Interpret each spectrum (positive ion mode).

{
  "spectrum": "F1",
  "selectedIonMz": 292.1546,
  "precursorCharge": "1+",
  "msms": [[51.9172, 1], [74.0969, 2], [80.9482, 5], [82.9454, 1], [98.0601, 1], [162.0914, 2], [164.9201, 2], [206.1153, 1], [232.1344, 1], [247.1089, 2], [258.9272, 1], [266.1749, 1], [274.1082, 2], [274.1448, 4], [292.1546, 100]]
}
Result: Losses from the precursor: H2O to 274.1448, C2H4O2 to 232.1344. The ion is C16H22NO4+. A better scan would help confirm this. Elutes at 57 s.

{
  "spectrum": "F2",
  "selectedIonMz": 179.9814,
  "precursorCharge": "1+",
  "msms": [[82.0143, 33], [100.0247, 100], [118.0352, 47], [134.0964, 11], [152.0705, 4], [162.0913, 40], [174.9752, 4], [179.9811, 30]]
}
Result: Losses from the precursor: SO3 to 100.0247. No confident formula. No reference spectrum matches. Elutes at 56 s.

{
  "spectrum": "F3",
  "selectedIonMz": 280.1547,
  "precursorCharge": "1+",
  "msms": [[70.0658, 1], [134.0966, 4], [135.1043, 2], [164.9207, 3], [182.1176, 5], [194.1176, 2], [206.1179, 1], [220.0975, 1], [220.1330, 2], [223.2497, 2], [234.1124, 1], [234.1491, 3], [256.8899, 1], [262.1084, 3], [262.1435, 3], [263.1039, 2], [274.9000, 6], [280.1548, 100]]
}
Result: Losses from the precursor: CH2O2 to 234.1491, C2H6O to 234.1124, C2H4O2 to 220.1330, C6H10O4 to 134.0966. Fragment formulas: 234.1491 C14H20NO2+, 182.1176 C10H16NO2+, 134.0966 C9H12N+. Tentative composition C15H22NO4+. Elutes at 63 s.

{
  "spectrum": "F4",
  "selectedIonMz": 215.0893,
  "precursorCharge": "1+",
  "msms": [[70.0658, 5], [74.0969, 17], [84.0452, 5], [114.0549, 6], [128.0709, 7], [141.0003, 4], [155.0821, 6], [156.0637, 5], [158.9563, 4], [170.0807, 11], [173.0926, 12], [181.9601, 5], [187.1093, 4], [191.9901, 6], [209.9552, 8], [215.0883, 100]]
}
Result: By mass alone: 173.0926 C7H13N2O3+, 155.0821 C7H11N2O2+, 70.0658 C4H8N+. Often a marker: 70.0658 (proline immonium); isomers are possible. No confident formula. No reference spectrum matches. Elutes at 63 s.

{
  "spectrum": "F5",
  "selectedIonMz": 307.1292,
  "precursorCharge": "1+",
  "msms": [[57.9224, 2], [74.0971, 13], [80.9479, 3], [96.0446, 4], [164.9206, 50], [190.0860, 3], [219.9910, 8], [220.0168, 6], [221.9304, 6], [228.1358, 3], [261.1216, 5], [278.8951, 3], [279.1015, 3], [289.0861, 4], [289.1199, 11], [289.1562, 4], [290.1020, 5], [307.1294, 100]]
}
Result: Losses from the precursor: H2O to 289.1199. Tentative composition C15H19N2O5+. A better scan would help confirm this. Elutes at 56 s.

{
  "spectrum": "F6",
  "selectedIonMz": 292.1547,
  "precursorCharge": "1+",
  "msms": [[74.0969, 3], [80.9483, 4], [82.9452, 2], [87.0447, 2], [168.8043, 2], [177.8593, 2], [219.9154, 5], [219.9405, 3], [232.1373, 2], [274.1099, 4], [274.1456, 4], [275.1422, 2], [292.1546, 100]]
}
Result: Losses from the precursor: H2O to 274.1456. The ion is C16H22NO4+. A better scan would help confirm this. Elutes at 63 s.

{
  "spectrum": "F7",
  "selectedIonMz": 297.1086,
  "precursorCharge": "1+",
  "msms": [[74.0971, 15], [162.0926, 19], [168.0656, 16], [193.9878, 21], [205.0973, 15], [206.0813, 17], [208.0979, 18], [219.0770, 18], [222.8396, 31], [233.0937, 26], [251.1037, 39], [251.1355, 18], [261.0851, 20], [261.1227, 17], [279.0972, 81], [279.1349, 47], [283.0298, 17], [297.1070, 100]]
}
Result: Losses from the precursor: CH2O2 to 251.1037, CH2O2 + H2O to 233.0937, C5H7NO3 to 168.0656. The ion is C13H17N2O6+. A better scan would help confirm this. Elutes at 63 s.

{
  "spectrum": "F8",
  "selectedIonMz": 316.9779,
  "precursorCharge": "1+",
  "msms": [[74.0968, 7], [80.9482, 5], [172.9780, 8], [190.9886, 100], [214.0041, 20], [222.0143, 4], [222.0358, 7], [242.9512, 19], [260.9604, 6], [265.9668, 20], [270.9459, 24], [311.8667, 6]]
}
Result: Reads as inorganic or metal-containing ion. Elutes at 58 s.

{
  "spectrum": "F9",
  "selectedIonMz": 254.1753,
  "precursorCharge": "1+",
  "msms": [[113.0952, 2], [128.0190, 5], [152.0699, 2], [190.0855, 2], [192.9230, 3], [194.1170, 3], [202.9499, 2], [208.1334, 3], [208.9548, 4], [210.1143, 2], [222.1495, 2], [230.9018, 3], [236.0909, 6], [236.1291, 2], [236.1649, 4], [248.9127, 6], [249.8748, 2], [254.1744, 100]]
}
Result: Losses from the precursor: H2O to 236.1649, CH4O to 222.1495, C2H6O to 208.1334. The ion is C14H24NO3+. A better scan would help confirm this. Elutes at 62 s.

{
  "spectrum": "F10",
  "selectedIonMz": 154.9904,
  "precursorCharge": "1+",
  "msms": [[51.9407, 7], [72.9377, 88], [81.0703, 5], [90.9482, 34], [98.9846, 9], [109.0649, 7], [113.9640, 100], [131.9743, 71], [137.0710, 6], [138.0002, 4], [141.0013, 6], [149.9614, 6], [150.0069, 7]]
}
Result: Reads as inorganic or metal-containing ion. Elutes at 63 s.

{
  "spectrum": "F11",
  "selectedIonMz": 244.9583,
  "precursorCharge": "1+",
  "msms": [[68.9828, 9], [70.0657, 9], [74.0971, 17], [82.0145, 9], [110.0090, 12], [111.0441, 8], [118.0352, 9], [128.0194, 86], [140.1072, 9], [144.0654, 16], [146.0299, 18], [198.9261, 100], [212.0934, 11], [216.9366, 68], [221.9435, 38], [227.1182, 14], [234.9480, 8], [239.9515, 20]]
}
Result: No confident formula. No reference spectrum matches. Elutes at 65 s.

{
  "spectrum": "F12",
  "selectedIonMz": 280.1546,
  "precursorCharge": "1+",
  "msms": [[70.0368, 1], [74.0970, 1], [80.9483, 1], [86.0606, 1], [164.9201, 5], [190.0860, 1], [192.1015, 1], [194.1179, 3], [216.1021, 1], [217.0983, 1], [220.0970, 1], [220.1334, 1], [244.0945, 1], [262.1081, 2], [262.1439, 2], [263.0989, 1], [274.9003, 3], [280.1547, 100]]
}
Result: Losses from the precursor: H2O to 262.1439, C2H4O2 to 220.1334. The ion is C15H22NO4+. A better scan would help confirm this. Elutes at 58 s.

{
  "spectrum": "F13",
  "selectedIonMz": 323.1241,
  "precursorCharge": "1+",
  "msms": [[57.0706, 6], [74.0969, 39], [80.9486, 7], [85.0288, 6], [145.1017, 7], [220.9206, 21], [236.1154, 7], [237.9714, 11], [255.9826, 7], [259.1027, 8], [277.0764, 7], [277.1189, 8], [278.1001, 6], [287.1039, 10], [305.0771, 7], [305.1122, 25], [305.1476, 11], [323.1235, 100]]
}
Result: Losses from the precursor: 2 H2O to 287.1039, CH2O2 to 277.1189. The ion is C15H19N2O6+. A better scan would help confirm this. Elutes at 64 s.

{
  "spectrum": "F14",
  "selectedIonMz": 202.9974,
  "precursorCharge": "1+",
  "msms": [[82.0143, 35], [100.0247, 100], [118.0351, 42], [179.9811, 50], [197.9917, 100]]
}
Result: Reads as magnesium adduct ion (MgC4H7N2O4S+). Elutes at 63 s.

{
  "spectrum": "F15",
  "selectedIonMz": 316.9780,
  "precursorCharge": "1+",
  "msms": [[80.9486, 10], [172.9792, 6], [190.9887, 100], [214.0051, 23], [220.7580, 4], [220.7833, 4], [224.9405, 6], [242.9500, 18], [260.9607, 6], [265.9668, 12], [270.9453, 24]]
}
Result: Reads as inorganic or metal-containing ion. Elutes at 52 s.

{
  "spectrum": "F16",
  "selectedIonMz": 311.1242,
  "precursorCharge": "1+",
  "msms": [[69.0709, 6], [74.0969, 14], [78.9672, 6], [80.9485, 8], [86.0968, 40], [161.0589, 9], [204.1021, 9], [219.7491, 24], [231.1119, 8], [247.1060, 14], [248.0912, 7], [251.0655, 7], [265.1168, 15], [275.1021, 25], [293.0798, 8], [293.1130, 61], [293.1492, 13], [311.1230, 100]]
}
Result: The ion is C14H19N2O6+. A better scan would help confirm this. Elutes at 61 s.

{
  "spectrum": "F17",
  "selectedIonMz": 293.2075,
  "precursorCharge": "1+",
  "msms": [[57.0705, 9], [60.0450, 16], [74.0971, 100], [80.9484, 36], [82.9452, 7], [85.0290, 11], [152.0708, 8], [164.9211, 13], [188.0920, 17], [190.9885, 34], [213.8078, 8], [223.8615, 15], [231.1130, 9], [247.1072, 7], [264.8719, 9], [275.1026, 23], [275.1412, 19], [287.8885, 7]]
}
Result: By mass alone: 85.0290 C4H5O2+, 74.0971 C4H12N+, 60.0450 C2H6NO+. No confident formula. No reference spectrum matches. Elutes at 56 s.

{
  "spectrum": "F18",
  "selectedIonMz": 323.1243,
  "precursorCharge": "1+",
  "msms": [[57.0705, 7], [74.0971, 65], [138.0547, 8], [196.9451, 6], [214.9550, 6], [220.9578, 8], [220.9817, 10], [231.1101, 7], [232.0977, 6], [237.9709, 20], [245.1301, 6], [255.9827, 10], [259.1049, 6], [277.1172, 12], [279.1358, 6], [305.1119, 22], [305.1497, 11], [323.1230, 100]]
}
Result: The ion is C15H19N2O6+. A better scan would help confirm this. Elutes at 58 s.

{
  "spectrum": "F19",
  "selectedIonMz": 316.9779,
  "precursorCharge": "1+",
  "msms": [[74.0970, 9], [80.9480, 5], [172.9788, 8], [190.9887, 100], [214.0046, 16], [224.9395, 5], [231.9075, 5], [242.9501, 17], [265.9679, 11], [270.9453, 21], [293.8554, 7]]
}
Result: Reads as inorganic or metal-containing ion. Elutes at 64 s.

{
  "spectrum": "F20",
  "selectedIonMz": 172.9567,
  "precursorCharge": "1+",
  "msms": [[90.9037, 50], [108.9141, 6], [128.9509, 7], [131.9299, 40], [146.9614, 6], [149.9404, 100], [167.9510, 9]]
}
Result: Reads as inorganic or metal-containing ion. Elutes at 54 s.

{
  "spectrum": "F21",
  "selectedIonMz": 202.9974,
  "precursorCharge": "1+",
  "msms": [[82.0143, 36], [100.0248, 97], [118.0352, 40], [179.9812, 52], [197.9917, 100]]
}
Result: Reads as magnesium adduct ion (MgC4H7N2O4S+). Elutes at 58 s.

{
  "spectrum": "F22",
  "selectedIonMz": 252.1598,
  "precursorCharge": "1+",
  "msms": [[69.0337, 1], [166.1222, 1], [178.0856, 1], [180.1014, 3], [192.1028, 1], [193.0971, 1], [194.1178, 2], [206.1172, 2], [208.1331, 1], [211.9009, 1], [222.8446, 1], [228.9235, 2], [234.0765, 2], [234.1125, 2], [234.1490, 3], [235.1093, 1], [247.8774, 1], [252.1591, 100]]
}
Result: Losses from the precursor: H2O to 234.1490. Peaks explained: 234.1490 C14H20NO2+, 206.1172 C12H16NO2+, 194.1178 C11H16NO2+, 192.1028 C11H14NO2+, 180.1014 C10H14NO2+, 166.1222 C10H16NO+. Tentative composition C14H22NO3+. Elutes at 56 s.

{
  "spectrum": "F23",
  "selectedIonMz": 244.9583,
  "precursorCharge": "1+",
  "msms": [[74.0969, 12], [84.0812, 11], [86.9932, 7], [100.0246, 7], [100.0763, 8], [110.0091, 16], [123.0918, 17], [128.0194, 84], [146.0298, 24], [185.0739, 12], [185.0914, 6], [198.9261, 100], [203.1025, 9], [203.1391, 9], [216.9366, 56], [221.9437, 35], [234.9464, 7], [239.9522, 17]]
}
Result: No confident formula. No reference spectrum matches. Elutes at 59 s.

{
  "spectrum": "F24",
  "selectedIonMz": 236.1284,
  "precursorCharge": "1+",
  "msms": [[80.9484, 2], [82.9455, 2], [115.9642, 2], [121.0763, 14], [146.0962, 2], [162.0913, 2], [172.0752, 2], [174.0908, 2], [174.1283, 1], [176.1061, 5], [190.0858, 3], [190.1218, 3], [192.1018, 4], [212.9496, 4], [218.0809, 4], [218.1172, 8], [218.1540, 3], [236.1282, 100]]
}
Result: The ion is C13H18NO3+. A better scan would help confirm this. Elutes at 61 s.

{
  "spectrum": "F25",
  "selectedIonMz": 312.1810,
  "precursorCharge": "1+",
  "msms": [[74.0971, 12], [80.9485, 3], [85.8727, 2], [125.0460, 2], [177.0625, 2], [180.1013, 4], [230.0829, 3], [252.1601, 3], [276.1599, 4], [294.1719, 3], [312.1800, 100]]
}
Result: Losses from the precursor: H2O to 294.1719, 2 H2O to 276.1599, C2H4O2 to 252.1601. Tentative composition C16H26NO5+. A better scan would help confirm this. Elutes at 61 s.

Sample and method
Source given for the study: environmental samples
Mass spectrometer: Q Exactive
Preparation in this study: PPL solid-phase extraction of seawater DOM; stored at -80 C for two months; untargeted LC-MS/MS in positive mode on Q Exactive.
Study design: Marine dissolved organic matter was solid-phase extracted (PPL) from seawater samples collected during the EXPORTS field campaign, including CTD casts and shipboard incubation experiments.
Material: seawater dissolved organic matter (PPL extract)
Method: LC-MS/MS positive mode, Q Exactive
Setting: shipboard incubation experiment
Project: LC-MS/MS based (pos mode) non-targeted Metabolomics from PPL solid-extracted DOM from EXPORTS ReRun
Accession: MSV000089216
